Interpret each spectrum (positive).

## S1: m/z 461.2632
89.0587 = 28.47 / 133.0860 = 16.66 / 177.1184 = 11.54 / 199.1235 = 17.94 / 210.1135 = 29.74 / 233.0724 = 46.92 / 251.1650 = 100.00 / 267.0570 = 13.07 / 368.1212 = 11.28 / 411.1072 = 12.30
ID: Ion formula probably C25H37N2O6+. This scan alone may not settle the call. It comes off at 3.2 min.
Fragment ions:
- 199.1235 C13H15N2+
- 251.1650 C15H23O3+

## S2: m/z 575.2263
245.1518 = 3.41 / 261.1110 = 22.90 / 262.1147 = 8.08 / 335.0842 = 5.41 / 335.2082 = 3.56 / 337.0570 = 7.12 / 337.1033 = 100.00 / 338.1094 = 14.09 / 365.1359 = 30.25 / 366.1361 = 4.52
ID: Likely formula C31H36O9 ([M+Na]+, ion C31H36NaO9+). It comes off at 4.8 min.
Fragment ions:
- 261.1110 C15H17O4+
- 337.1033 C18H18NaO5+

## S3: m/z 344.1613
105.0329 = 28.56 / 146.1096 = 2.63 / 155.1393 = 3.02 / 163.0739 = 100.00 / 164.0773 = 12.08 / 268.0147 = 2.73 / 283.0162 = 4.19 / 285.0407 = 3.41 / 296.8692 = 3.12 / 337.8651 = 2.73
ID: Ranked ion formulas (unconfirmed): C18H22N3O4+ (score 0.09, explains 39%). It comes off at 12.4 min.

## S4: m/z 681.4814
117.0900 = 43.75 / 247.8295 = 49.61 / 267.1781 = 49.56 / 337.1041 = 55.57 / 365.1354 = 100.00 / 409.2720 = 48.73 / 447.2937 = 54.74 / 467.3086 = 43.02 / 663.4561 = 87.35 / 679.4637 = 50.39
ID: Ion formula probably C42H67NO4P+. The selected precursor is its M+1 isotope peak. It comes off at 10.3 min.

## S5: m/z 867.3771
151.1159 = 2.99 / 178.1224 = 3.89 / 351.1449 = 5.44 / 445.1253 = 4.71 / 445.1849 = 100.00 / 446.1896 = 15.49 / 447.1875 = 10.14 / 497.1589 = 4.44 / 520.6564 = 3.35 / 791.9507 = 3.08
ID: Ion formula probably C44H60NaO16+. This ion alone may not settle the call. It comes off at 3.0 min.
Fragment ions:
- 351.1449 C18H23O7+
- 497.1589 C28H26NaO7+

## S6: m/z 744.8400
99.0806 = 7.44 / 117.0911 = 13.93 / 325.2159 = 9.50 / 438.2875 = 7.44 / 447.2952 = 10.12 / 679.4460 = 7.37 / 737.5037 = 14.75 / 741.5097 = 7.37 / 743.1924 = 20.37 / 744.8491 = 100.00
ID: Low-mass fragments fit 117.0911 C6H13O2+, 99.0806 C6H11O+. It comes off at 8.6 min.

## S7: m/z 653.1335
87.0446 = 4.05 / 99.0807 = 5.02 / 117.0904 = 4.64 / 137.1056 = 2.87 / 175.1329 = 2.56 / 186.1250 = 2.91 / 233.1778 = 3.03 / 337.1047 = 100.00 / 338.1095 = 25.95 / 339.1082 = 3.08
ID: Low-mass fragments fit 99.0807 C6H11O+. Ranked ion formulas (unconfirmed): C20H33N2O20S+ (score 0.11, explains 77%). It comes off at 10.0 min.

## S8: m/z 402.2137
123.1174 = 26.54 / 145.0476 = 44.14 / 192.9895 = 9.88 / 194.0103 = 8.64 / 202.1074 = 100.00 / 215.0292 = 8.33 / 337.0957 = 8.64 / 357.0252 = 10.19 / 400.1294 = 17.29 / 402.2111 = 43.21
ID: Ion formula probably C20H28N5O4+. It comes off at 1.9 min.
Fragment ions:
- 123.1174 C9H15+
- 402.2111 C20H28N5O4+ precursor

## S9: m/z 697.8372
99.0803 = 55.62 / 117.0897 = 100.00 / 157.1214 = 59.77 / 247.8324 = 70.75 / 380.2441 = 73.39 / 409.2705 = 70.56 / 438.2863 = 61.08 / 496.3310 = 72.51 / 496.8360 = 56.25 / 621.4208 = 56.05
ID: No annotation. It comes off at 10.6 min.

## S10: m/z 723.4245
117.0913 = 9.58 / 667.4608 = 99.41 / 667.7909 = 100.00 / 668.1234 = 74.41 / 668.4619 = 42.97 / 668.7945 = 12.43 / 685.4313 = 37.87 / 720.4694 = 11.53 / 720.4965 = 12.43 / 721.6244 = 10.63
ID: Low-mass fragments fit 117.0913 C6H13O2+. It comes off at 10.1 min.

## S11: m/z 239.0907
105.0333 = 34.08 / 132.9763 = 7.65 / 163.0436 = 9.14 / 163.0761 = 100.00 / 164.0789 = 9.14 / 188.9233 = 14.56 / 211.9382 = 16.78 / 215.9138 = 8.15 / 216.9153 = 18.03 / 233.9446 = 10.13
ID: Ranked ion formulas (unconfirmed): C12H15O5+ (score 0.22, explains 31%). It comes off at 11.6 min.

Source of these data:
Sample origin: Homo sapiens
MS platform: maXis
Material: feces
Project: Danone fermentation study
